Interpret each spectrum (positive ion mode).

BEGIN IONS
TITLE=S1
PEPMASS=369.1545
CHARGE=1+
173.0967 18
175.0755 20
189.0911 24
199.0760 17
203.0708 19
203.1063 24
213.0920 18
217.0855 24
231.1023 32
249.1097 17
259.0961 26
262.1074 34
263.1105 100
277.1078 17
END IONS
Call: C18H25O8+; most likely C18H24O8 as [M+H]+. No structure assigned. Confidence 0.71. It comes off at 376 s.
Peaks:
  277.1078 C15H17O5+ (C3H8O3 lost)
  259.0961 C15H15O4+
  231.1023 C14H15O3+
  217.0855 C13H13O3+
  203.1063 C13H15O2+
  203.0708 C12H11O3+
  199.0760 C13H11O2+
  189.0911 C12H13O2+
  175.0755 C11H11O2+
  173.0967 C12H13O+

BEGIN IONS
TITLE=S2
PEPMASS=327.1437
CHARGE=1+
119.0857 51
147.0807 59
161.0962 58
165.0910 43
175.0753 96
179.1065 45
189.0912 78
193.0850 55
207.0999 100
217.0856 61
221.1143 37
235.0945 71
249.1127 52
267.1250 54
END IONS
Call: C16H23O7+; most likely C16H22O7 as [M+H]+. No structure assigned. Confidence 0.86. It comes off at 383 s.
Peaks:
  249.1127 C14H17O4+ (C2H6O3 lost)
  217.0856 C13H13O3+
  189.0912 C12H13O2+
  179.1065 C11H15O2+
  175.0753 C11H11O2+
  165.0910 C10H13O2+
  161.0962 C11H13O+
  147.0807 C10H11O+
  119.0857 C9H11+

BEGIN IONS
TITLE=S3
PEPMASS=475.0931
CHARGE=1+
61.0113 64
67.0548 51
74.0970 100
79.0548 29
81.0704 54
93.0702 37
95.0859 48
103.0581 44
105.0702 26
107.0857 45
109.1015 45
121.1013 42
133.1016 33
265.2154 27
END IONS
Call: By mass alone: 133.1016 C10H13+, 121.1013 C9H13+, 109.1015 C8H13+, 107.0857 C8H11+, 105.0702 C8H9+, 95.0859 C7H11+, 93.0702 C7H9+, 81.0704 C6H9+, 79.0548 C6H7+, 74.0970 C4H12N+, 67.0548 C5H7+. Formula: undetermined. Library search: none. It comes off at 398 s.

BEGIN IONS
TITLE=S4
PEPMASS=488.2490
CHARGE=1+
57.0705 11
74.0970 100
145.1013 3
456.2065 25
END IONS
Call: Best ion formula, uncertain: C23H38NO10+. Confidence 0.54. It comes off at 399 s.
Peaks:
  74.0970 C4H12N+
  57.0705 C4H9+

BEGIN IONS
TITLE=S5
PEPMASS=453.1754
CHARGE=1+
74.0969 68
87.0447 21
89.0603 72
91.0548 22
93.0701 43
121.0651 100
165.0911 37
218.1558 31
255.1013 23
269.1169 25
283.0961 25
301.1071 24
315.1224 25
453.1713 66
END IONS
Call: By mass alone: 121.0651 C8H9O+, 93.0701 C7H9+, 91.0548 C7H7+, 89.0603 C4H9O2+, 74.0969 C4H12N+. Formula: undetermined. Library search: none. It comes off at 413 s.

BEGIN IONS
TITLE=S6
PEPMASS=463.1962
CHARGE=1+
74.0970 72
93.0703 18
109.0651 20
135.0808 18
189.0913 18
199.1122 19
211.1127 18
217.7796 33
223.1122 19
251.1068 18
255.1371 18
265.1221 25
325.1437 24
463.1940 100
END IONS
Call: By mass alone: 135.0808 C9H11O+, 109.0651 C7H9O+, 93.0703 C7H9+, 74.0970 C4H12N+. Formula: undetermined. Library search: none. It comes off at 422 s.

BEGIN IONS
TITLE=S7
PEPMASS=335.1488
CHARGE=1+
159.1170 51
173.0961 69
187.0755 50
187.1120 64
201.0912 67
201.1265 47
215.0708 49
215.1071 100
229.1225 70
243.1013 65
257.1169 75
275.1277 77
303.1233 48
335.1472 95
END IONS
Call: Neutral losses: CH4O to 303.1233, C2H4O2 to 275.1277, C6H10O5 to 173.0961, C6H8O6 to 159.1170. Candidate ion formulas, none certain: C18H23O6+ (score 0.81, explains 82%). If right, neutral C18H22O6, [M+H]+. Assuming C18H23O6+: assigned ions: 303.1233 C17H19O5+, 275.1277 C16H19O4+, 257.1169 C16H17O3+, 243.1013 C15H15O3+, 229.1225 C15H17O2+, 215.1071 C14H15O2+, 215.0708 C13H11O3+, 201.0912 C13H13O2+, 187.1120 C13H15O+, 187.0755 C12H11O2+, 173.0961 C12H13O+, 159.1170 C12H15+. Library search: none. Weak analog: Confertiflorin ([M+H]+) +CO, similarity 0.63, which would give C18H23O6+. It comes off at 426 s.

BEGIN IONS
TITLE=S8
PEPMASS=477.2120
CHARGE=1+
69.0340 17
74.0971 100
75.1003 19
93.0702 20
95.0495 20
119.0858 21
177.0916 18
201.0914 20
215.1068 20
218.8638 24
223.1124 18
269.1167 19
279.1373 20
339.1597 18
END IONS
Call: Best ion formula, uncertain: C25H33O9+. Confidence 0.78. It comes off at 445 s.
Peaks:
  339.1597 C21H23O4+
  269.1167 C17H17O3+
  223.1124 C16H15O+
  215.1068 C14H15O2+
  201.0914 C13H13O2+
  177.0916 C11H13O2+
  119.0858 C9H11+
  95.0495 C6H7O+
  93.0702 C7H9+
  69.0340 C4H5O+

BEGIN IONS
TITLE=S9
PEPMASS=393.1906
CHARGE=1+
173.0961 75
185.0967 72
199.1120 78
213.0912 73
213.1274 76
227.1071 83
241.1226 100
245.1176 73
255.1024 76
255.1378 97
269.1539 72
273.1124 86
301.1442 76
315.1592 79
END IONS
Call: C21H29O7+; most likely C21H28O7 as [M+H]+. No structure assigned. Confidence 0.74. It comes off at 457 s.
Peaks:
  315.1592 C19H23O4+ (C2H6O3 lost)
  301.1442 C18H21O4+ (C3H8O3 lost)
  273.1124 C16H17O4+
  269.1539 C18H21O2+
  255.1378 C17H19O2+
  245.1176 C15H17O3+
  241.1226 C16H17O2+
  227.1071 C15H15O2+
  213.1274 C15H17O+
  213.0912 C14H13O2+
  199.1120 C14H15O+
  185.0967 C13H13O+
  173.0961 C12H13O+

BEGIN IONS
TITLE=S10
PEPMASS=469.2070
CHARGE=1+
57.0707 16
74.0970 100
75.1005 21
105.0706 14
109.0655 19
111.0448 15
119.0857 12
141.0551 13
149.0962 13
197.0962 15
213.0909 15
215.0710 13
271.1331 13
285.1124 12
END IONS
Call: Best ion formula, uncertain: C23H33O10+. Confidence 0.54. It comes off at 468 s.
Peaks:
  271.1331 C17H19O3+
  215.0710 C13H11O3+
  213.0909 C14H13O2+
  197.0962 C14H13O+
  149.0962 C10H13O+
  141.0551 C7H9O3+
  119.0857 C9H11+
  111.0448 C6H7O2+
  109.0655 C7H9O+
  105.0706 C8H9+
  57.0707 C4H9+

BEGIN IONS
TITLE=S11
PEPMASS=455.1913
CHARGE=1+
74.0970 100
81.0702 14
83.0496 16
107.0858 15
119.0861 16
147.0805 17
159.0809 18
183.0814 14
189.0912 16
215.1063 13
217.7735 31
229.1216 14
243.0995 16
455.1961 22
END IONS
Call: Best ion formula, uncertain: C22H31O10+. Confidence 0.57. It comes off at 475 s.
Peaks:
  455.1961 C22H31O10+ precursor
  215.1063 C14H15O2+
  189.0912 C12H13O2+
  183.0814 C13H11O+
  159.0809 C11H11O+
  147.0805 C10H11O+
  119.0861 C9H11+
  107.0858 C8H11+
  83.0496 C5H7O+
  81.0702 C6H9+

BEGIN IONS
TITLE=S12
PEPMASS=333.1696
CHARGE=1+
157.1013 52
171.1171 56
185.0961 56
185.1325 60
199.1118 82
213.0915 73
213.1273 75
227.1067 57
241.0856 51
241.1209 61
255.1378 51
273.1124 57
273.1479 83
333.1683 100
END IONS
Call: Composition C19H25O5+; not identified further. Confidence 1.00. It comes off at 482 s.
Peaks:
  333.1683 C19H25O5+ precursor
  273.1124 C16H17O4+ (C3H8O lost)
  255.1378 C17H19O2+ (C2H6O3 lost)
  227.1067 C15H15O2+
  213.1273 C15H17O+
  213.0915 C14H13O2+
  199.1118 C14H15O+
  185.1325 C14H17+
  185.0961 C13H13O+
  171.1171 C13H15+
  157.1013 C12H13+

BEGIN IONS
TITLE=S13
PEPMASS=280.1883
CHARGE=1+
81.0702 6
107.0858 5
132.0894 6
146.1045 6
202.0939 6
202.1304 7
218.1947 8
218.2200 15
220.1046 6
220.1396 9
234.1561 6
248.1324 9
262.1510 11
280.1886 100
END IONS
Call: Composition C14H27NNaO3+; not identified further. This ion alone may not settle the call. It comes off at 508 s.

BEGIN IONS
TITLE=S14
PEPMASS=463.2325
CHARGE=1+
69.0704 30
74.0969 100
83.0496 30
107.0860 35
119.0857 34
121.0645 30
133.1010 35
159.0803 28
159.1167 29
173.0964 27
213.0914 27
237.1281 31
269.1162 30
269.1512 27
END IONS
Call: Best ion formula, uncertain: C25H35O8+. Confidence 0.59. It comes off at 512 s.
Peaks:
  237.1281 C17H17O+
  213.0914 C14H13O2+
  173.0964 C12H13O+
  159.1167 C12H15+
  159.0803 C11H11O+
  133.1010 C10H13+
  121.0645 C8H9O+
  119.0857 C9H11+
  107.0860 C8H11+
  83.0496 C5H7O+
  69.0704 C5H9+

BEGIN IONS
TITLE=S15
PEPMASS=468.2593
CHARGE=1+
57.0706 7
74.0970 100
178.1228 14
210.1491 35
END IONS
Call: Candidate ion formulas, none certain: C24H38NO8+ (score 0.78, explains 66%). Assuming C24H38NO8+: fragments: 210.1491 C12H20NO2+, 178.1228 C11H16NO+, 57.0706 C4H9+. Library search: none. It comes off at 512 s.

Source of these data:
Source given for the study: environmental samples
Mass spectrometer: Q Exactive HF
Preparation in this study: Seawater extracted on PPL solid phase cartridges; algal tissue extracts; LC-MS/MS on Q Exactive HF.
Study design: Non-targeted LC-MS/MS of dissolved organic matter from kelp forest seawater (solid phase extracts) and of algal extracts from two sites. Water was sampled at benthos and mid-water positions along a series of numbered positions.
Setting: kelp forest site 1
Material: seawater dissolved organic matter
Water position: Mid_water
Extract: PPL solid phase extraction
Data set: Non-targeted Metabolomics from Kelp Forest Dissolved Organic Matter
